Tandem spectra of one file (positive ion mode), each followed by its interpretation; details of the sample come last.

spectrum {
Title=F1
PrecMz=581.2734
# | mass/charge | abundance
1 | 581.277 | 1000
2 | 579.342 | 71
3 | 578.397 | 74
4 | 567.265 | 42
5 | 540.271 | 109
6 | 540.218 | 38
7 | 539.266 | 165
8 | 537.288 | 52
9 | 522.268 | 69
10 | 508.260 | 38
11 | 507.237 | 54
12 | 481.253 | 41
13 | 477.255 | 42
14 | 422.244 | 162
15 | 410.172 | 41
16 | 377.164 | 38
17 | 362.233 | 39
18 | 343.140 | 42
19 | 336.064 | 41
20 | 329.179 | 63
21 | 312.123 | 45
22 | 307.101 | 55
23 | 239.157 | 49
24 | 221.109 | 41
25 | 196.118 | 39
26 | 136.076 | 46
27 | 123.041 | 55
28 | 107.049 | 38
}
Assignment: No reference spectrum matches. No formula scored well. Precursor loses C2H2O to 539.266. Fragments with one fitting formula: 136.076 C8H10NO+. tR 4.4 min.

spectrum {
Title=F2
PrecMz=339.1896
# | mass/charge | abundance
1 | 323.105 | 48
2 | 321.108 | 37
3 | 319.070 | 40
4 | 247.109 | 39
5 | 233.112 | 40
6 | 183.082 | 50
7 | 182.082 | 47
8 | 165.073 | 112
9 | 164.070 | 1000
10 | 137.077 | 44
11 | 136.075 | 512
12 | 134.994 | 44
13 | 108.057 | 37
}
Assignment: Ion formula probably C17H27N2O5+. Another ion of the same compound would help confirm this. tR 2.6 min.
Peak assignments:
- 136.075 C8H10NO+
- 164.070 C9H10NO2+
- 233.112 C9H17N2O5+

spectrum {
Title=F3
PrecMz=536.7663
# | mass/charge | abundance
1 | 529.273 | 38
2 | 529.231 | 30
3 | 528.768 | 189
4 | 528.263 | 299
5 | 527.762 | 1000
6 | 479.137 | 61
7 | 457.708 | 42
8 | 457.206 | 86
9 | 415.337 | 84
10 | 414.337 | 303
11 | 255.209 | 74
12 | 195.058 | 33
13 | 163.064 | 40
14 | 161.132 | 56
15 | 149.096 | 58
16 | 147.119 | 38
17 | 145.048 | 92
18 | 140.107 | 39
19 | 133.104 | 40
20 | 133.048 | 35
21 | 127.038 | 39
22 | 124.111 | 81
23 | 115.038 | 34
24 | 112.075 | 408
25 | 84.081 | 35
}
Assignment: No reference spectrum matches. No formula scored well. Fragments with one fitting formula: 161.132 C12H17+, 124.111 C8H14N+. tR 2.3 min.

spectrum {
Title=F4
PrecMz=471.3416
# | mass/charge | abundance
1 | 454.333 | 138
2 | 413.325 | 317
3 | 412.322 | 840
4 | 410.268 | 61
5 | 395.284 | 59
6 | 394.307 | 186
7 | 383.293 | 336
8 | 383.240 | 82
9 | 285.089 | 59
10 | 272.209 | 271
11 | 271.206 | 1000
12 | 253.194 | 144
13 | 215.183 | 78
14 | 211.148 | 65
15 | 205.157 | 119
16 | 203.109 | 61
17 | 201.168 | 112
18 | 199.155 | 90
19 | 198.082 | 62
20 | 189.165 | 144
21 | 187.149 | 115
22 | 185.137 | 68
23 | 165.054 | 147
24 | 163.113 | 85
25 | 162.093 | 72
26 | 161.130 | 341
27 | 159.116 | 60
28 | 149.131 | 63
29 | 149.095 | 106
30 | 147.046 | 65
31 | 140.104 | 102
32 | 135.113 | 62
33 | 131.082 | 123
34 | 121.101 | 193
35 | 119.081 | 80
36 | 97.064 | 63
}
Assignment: Ion formula probably C30H47O4+. tR 5.1 min.

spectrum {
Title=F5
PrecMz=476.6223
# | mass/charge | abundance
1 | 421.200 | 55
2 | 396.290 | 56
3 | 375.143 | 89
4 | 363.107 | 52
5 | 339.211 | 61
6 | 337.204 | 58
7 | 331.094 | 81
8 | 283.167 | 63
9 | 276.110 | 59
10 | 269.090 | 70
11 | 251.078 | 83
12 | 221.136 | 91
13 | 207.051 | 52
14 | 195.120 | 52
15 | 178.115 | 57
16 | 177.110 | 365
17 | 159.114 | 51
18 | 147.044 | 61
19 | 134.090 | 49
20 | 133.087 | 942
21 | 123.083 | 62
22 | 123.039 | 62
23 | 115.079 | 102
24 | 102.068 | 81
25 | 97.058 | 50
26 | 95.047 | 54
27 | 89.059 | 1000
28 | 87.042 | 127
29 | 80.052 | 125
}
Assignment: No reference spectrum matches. No formula scored well. Fragments with one fitting formula: 133.087 C6H13O3+, 89.059 C4H9O2+. tR 3.5 min.

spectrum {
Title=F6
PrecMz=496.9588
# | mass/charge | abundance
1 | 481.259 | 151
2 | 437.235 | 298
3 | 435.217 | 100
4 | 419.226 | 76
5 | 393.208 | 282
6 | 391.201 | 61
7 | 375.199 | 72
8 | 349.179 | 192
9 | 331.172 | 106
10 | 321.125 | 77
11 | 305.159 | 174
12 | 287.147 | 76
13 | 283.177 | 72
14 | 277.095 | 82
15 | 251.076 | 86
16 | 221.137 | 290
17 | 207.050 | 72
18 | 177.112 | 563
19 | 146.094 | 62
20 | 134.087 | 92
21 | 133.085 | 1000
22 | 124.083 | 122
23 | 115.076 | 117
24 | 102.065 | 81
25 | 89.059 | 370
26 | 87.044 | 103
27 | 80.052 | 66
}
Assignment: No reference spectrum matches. No formula scored well. Fragments with one fitting formula: 115.076 C6H11O2+, 102.065 C3H8N3O+, 89.059 C4H9O2+, 87.044 C4H7O2+. tR 3.6 min.

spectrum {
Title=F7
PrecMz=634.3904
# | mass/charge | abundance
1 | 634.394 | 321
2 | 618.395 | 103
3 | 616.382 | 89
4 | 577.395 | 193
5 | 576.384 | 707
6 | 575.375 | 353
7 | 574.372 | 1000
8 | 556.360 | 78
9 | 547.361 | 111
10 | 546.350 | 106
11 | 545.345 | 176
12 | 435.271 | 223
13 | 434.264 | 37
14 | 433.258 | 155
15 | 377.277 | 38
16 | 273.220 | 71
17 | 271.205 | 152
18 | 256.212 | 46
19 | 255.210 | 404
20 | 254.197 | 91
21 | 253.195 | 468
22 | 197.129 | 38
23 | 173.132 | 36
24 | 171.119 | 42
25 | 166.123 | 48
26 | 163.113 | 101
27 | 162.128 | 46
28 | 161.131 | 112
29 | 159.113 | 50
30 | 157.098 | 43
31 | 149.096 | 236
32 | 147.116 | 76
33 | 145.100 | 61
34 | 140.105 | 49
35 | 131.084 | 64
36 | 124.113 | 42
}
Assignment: Likely formula C35H55NO9 ([M+H]+, ion C35H56NO9+). tR 3.0 min.
Peak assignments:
- 124.113 C8H14N+
- 147.116 C11H15+
- 149.096 C10H13O+
- 161.131 C12H17+
- 162.128 C11H16N+
- 166.123 C10H16NO+
- 253.195 C19H25+
- 255.210 C19H27+
- 271.205 C19H27O+
- 273.220 C19H29O+
- 433.258 C25H37O6+
- 435.271 C25H39O6+
- 545.345 C32H49O7+ loss of C3H7NO2
- 547.361 C32H51O7+ loss of C3H5NO2
- 556.360 C33H50NO6+ loss of C2H6O3
- 574.372 C33H52NO7+ loss of C2H4O2
- 577.395 C33H55NO7+•
- 616.382 C35H54NO8+ loss of H2O
- 634.394 precursor
Candidates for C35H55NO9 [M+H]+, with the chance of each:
- 15% CC(=O)OC1CC(C)CNC12OC1CC3C4CC=C5CC(OC6OC(CO)C(O)C(O)C6O)CCC5(C)C4CCC3(C)C1C2C (in silico)
- 85% none of these

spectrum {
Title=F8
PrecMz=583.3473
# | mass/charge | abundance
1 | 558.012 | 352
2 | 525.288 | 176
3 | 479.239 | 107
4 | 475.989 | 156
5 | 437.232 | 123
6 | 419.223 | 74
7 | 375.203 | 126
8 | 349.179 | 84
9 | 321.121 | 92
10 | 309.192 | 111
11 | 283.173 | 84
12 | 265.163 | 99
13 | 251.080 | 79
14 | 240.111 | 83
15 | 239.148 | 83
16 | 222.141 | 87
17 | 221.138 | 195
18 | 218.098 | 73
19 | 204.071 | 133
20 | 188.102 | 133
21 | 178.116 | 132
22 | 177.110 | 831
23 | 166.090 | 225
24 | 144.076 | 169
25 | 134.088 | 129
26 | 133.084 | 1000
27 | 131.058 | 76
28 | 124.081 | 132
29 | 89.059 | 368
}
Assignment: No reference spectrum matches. No formula scored well. Fragments with one fitting formula: 144.076 C5H10N3O2+, 89.059 C4H9O2+. tR 3.8 min.

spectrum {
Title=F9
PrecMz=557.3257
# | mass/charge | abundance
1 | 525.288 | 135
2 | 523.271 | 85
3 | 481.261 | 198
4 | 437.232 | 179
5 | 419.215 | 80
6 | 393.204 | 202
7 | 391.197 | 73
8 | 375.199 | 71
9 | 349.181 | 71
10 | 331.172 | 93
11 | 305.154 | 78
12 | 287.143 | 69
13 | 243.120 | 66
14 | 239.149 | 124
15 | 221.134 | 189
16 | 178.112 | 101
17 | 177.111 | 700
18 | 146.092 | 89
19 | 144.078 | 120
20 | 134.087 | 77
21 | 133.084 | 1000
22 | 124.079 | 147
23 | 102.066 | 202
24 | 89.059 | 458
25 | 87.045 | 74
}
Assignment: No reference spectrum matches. No formula scored well. Fragments with one fitting formula: 89.059 C4H9O2+, 87.045 C4H7O2+. tR 3.7 min.

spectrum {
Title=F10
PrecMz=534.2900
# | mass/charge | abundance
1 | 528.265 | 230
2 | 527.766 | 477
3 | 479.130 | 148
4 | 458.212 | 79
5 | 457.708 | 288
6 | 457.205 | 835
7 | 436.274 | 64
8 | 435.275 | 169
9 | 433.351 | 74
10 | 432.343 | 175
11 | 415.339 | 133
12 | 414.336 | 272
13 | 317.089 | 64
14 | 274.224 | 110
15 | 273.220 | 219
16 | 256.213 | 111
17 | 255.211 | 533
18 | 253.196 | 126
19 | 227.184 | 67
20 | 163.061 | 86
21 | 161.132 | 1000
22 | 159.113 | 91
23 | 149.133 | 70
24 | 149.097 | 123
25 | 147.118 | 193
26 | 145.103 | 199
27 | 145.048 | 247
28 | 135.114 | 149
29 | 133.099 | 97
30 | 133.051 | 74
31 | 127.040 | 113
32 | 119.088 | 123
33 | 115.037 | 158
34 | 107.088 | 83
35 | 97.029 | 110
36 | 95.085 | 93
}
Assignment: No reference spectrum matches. No formula scored well. Fragments with one fitting formula: 161.132 C12H17+, 149.133 C11H17+, 97.029 C5H5O2+, 95.085 C7H11+. tR 2.4 min.

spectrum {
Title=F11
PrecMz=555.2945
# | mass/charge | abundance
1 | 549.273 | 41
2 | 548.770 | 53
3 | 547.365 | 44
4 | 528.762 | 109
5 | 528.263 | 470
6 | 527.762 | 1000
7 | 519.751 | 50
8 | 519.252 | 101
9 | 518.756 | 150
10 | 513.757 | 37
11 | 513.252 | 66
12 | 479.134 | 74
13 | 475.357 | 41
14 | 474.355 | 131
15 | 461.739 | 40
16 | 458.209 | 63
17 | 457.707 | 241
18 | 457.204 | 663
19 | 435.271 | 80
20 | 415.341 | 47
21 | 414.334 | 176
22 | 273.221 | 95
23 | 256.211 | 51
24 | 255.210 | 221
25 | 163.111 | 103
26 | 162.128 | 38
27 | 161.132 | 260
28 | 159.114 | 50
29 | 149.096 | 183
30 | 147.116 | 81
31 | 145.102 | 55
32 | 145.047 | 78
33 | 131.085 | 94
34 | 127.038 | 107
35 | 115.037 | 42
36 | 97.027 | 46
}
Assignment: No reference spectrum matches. No formula scored well. Fragments with one fitting formula: 161.132 C12H17+, 147.116 C11H15+, 131.085 C10H11+. tR 3.1 min.

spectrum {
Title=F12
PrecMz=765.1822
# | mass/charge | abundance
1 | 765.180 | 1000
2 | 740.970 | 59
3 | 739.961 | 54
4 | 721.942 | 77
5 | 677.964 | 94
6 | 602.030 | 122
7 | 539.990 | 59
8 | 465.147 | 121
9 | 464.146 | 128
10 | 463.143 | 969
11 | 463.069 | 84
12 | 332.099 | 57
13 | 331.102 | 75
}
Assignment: [M+Na]+ of C32H38O20; probably quercetin 3-(2G-xylosylrutinoside), CC1OC(OCC2OC(Oc3c(-c4ccc(O)c(O)c4)oc4cc(O)cc(O)c4c3=O)C(OC3OCC(O)C(O)C3O)C(O)C2O)C(O)C(O)C1O or a near isomer. Class: Flavonoids. A better scan would help confirm this. tR 1.2 min.
Peak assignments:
- 331.102 C14H19O9+
- 765.180 precursor
Candidates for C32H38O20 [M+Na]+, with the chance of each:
- 6% quercetin 3-(2G-xylosylrutinoside), CC1OC(OCC2OC(Oc3c(-c4ccc(O)c(O)c4)oc4cc(O)cc(O)c4c3=O)C(OC3OCC(O)C(O)C3O)C(O)C2O)C(O)C(O)C1O
- 5% CC1OC(OCC2OC(Oc3c(-c4ccc(O)c(O)c4)oc4cc(O)cc(O)c4c3=O)C(OC3OCC(O)(CO)C3O)C(O)C2O)C(O)C(O)C1O
- 3% Helicianeoide B, CC1OC(Oc2c(-c3ccc(O)c(O)c3)oc3cc(O)cc(O)c3c2=O)C(OC2OC(COC3OCC(O)C(O)C3O)C(O)C(O)C2O)C(O)C1O
- 86% none of these

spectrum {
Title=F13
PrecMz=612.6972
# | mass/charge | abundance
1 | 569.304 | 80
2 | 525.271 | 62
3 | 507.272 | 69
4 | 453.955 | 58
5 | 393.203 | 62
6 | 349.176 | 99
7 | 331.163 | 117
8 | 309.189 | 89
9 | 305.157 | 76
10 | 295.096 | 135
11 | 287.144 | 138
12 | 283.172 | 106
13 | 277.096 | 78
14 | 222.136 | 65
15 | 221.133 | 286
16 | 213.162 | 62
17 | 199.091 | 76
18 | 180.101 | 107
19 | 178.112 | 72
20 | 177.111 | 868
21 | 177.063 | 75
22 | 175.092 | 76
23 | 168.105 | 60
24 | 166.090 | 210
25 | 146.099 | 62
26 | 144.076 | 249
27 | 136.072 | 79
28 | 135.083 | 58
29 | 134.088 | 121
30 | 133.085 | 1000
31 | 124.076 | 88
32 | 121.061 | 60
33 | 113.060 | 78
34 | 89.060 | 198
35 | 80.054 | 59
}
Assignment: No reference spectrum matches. No formula scored well. Fragments with one fitting formula: 144.076 C5H10N3O2+, 124.076 C7H10NO+, 113.060 C6H9O2+, 89.060 C4H9O2+. tR 3.8 min.

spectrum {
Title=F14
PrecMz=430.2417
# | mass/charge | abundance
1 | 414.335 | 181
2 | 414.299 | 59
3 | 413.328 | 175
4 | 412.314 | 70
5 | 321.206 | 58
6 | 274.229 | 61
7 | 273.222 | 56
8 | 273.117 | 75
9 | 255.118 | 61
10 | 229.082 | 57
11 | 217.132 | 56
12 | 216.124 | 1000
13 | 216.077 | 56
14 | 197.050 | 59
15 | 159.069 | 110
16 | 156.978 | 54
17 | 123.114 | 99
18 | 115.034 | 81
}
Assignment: Ion formula probably C21H36NO8+. tR 2.2 min.
Peak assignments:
- 216.124 C10H18NO4+
- 273.222 C19H29O+
- 321.206 C19H29O4+

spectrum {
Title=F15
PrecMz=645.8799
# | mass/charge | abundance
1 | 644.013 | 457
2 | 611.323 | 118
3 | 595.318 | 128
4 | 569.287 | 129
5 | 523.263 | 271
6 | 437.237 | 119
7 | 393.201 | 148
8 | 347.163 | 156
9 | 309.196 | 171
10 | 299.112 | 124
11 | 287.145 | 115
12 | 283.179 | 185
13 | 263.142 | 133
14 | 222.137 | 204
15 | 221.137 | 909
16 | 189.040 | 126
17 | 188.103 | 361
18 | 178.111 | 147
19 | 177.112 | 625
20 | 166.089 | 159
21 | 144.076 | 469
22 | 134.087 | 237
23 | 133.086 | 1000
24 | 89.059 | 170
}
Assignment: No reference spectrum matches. No formula scored well. Fragments with one fitting formula: 144.076 C5H10N3O2+, 133.086 C6H13O3+, 89.059 C4H9O2+. tR 3.3 min.

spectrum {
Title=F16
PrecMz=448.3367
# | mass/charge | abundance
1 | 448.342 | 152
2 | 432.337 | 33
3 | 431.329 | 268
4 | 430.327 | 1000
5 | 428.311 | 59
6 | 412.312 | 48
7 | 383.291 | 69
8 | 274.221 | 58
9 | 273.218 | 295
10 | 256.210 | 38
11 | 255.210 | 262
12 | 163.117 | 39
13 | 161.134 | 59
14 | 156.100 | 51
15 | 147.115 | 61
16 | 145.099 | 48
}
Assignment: Ion formula probably C27H46NO4+. A better scan would help confirm this. tR 4.0 min.

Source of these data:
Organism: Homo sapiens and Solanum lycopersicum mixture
Instrument: maXis
Sample: extract: 70/30 methanol/water, SPE Oasis HLB; material: mixture of human serum (NIST SRM 1950), human fecal extracts and tomato seedling extract; serum percent: 25
Project: Gradient benchmark dataset for ordination methods (q-TOF data only)
